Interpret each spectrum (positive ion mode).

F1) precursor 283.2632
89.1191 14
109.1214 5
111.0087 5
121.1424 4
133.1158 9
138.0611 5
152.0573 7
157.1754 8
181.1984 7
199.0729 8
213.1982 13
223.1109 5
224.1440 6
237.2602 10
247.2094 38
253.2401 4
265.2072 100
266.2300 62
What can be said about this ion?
Best ion formula, uncertain: C18H35O2+. Some main peaks are unassigned, so the spectrum may be mixed. Eluted at 10.4 min.

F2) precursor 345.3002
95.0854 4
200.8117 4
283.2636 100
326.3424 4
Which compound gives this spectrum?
[M+H]+ of C20H40O4; a weak lead is 2-(2-hydroxyethoxy)ethyl hexadecanoate, CCCCCCCCCCCCCCCC(=O)OCCOCCO or something close to it. Class: Fatty Acyls. (p = 0.52). Eluted at 10.6 min.
Chance of each structure for C20H40O4 [M+H]+: 2-(2-hydroxyethoxy)ethyl hexadecanoate, CCCCCCCCCCCCCCCC(=O)OCCOCCO: 52% | 14-(1-hydroxyethoxy)-3,3,14-trimethylpentadecanoic acid, CC(O)OC(C)(C)CCCCCCCCCCC(C)(C)CC(=O)O: 13% | none of these: 35%
Peaks: m/z 283.2636 C18H35O2+ loss of C2H6O2

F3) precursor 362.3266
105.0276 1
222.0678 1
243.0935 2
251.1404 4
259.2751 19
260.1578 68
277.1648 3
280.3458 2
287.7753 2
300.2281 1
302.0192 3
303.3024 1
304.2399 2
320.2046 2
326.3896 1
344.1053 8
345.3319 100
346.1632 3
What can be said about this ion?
Best ion formula, uncertain: C20H44NO4+. This ion alone may not settle the call. Some main peaks are unassigned, so the spectrum may be mixed. Eluted at 10.7 min.

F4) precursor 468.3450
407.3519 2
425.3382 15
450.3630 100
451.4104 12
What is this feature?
Best ion formula, uncertain: C23H51NO6P+. Some main peaks are unassigned, so the spectrum may be mixed. Eluted at 10.7 min.

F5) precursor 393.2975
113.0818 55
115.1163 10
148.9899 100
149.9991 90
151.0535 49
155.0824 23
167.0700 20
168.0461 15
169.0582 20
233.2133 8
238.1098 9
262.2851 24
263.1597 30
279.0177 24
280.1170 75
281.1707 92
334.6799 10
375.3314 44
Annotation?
The ion is C22H42NaO4+. This ion alone may not settle the call. Eluted at 11.3 min.

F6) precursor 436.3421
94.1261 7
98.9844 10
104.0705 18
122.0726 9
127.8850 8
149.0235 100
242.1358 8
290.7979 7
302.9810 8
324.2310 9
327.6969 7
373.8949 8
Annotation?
Best ion formula, uncertain: C26H46NO4+. Class: Benzene and substituted derivatives. (p = 0.76). Eluted at 11.8 min.
Peaks: m/z 149.0235 C8H5O3+ | m/z 104.0705 C4H10NO2+

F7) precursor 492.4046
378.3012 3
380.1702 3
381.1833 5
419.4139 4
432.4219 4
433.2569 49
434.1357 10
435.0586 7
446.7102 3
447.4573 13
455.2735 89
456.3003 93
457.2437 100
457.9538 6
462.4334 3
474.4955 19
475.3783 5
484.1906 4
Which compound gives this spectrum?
Best ion formula, uncertain: C30H54NO4+. Some main peaks are unassigned, so the spectrum may be mixed. Eluted at 12.1 min.

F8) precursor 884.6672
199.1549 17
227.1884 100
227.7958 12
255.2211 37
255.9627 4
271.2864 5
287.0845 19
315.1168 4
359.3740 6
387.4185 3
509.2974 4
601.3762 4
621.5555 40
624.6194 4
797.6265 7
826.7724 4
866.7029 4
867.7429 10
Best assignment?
The ion is C46H94NO14+. A better scan would help confirm this. (p = 0.94). Eluted at 12.3 min.

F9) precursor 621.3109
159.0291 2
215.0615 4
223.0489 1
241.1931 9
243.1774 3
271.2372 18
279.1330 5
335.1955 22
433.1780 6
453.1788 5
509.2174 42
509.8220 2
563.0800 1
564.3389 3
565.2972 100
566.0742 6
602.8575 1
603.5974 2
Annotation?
The ion is C33H51O7P2+. A better scan would help confirm this. Some main peaks are unassigned, so the spectrum may be mixed. Eluted at 12.5 min.

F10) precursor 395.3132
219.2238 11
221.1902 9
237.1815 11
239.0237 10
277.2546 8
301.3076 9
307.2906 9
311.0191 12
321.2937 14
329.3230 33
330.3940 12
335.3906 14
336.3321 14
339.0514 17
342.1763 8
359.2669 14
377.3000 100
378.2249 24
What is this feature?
Best ion formula, uncertain: C22H44NaO4+. This ion alone may not settle the call. Eluted at 13.1 min.

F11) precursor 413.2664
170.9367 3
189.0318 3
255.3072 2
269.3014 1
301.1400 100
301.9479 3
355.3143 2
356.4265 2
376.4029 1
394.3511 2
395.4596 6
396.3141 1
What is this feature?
C24H38NaO4+; most likely C24H38O4 as [M+Na]+. No structure assigned. Eluted at 14.0 min.

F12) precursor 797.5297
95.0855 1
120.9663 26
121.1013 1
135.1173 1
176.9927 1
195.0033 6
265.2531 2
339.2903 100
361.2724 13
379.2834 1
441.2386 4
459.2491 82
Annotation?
Best ion formula, uncertain: C42H79NaO10P+. Eluted at 16.2 min.
Peaks: m/z 459.2491 C21H41NaO7P+ | m/z 441.2386 C21H39NaO6P+ | m/z 361.2724 C21H38NaO3+ | m/z 339.2903 C21H39O3+ | m/z 195.0033 C3H9NaO6P+

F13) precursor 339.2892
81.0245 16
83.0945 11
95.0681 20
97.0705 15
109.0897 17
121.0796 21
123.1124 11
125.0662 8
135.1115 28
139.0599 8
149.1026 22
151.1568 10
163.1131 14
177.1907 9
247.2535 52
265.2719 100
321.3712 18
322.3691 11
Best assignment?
The ion is C21H39O3+. A better scan would help confirm this. Some main peaks are unassigned, so the spectrum may be mixed. Eluted at 16.3 min.

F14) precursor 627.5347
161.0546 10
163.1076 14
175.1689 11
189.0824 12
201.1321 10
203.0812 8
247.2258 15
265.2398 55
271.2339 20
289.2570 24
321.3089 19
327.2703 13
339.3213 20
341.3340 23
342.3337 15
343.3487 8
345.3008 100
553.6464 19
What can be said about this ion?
Best ion formula, uncertain: C41H71O4+. Some main peaks are unassigned, so the spectrum may be mixed. Eluted at 16.4 min.

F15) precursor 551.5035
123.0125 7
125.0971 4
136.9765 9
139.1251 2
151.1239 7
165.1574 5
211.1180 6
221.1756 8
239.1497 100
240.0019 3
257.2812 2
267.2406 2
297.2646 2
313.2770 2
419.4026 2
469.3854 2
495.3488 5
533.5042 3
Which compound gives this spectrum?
The ion is C35H67O4+. A better scan would help confirm this. Eluted at 17.0 min.

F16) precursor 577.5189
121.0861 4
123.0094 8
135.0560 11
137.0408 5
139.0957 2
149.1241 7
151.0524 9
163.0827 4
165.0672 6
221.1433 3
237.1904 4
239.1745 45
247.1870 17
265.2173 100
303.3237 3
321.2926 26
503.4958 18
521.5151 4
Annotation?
Best ion formula, uncertain: C37H69O4+. Eluted at 17.1 min.

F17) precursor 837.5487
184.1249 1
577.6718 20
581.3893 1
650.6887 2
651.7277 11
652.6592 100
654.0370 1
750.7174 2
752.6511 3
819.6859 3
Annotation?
Best ion formula, uncertain: C46H79NO10P+. What was isolated is the M+1 isotope of that ion. Eluted at 17.2 min.

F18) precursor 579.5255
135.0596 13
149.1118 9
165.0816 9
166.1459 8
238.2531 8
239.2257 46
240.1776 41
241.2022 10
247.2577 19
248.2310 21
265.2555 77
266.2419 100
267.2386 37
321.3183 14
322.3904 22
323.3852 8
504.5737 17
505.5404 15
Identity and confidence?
Best ion formula, uncertain: C37H69O4+. What was isolated is the M+2 isotope of that ion. Eluted at 17.2 min.

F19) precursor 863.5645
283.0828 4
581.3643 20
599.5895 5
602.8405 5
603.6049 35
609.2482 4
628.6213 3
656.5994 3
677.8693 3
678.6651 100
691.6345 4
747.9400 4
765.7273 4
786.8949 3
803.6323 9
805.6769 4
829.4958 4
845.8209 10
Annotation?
Best ion formula, uncertain: C45H84O13P+. This ion alone may not settle the call. Some main peaks are unassigned, so the spectrum may be mixed. Eluted at 17.3 min.

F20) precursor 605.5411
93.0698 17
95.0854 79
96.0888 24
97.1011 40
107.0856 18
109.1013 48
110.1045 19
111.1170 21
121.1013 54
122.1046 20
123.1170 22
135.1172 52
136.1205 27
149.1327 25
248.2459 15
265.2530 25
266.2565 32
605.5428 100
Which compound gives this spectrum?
Small ions: 149.1327 C11H17+, 135.1172 C10H15+, 123.1170 C9H15+, 121.1013 C9H13+, 111.1170 C8H15+, 109.1013 C8H13+, 107.0856 C8H11+, 97.1011 C7H13+, 95.0854 C7H11+, 93.0698 C7H9+. Eluted at 17.3 min.

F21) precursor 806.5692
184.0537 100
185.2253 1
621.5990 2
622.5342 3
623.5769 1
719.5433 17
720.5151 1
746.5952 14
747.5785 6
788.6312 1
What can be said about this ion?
Best ion formula, uncertain: C46H81NO8P+. Eluted at 18.2 min.

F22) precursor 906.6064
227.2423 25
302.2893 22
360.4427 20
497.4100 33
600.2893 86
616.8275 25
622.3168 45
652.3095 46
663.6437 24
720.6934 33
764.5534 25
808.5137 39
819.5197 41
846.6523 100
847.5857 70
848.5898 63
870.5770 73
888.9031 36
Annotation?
Best ion formula, uncertain: C47H89NO13P+. Eluted at 18.4 min.

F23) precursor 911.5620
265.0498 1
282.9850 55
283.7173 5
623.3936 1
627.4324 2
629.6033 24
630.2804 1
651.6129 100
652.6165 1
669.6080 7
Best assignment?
Best ion formula, uncertain: C47H85NaO13P+. A better scan would help confirm this. Eluted at 18.4 min.

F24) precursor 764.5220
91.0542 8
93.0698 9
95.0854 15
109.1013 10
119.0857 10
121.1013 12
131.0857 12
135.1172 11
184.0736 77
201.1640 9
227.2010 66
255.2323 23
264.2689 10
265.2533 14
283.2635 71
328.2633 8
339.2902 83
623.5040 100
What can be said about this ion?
Best ion formula, uncertain: C43H75NO8P+. A better scan would help confirm this. (p = 0.82). Eluted at 18.5 min.
Peaks: m/z 623.5040 C41H67O4+ | m/z 339.2902 C21H39O3+ | m/z 328.2633 C22H34NO+ | m/z 283.2635 C18H35O2+ | m/z 265.2533 C18H33O+ | m/z 264.2689 C18H34N+ | m/z 255.2323 C16H31O2+ | m/z 227.2010 C14H27O2+ | m/z 201.1640 C15H21+ | m/z 184.0736 C5H15NO4P+ | m/z 135.1172 C10H15+ | m/z 131.0857 C10H11+ | m/z 121.1013 C9H13+ | m/z 119.0857 C9H11+ | m/z 109.1013 C8H13+ | m/z 95.0854 C7H11+ | m/z 93.0698 C7H9+ | m/z 91.0542 C7H7+

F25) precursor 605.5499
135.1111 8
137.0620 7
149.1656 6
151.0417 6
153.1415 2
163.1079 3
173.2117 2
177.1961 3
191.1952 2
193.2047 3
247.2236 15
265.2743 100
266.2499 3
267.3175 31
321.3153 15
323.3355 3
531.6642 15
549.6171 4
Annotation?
The ion is C39H73O4+. A better scan would help confirm this. Some main peaks are unassigned, so the spectrum may be mixed. Eluted at 19.1 min.

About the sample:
Organism or sample type: Homo sapiens
Instrument: LTQ Orbitrap Velos
This injection: strain: HEK293T cell line; genotype: ZIKV NS4B expression; material: cultured cells (lipid extract); method: positive ion mode lipidomics, LC-MS/MS
Title: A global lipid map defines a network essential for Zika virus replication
Keywords: lipidomics, Zika virus
Accession: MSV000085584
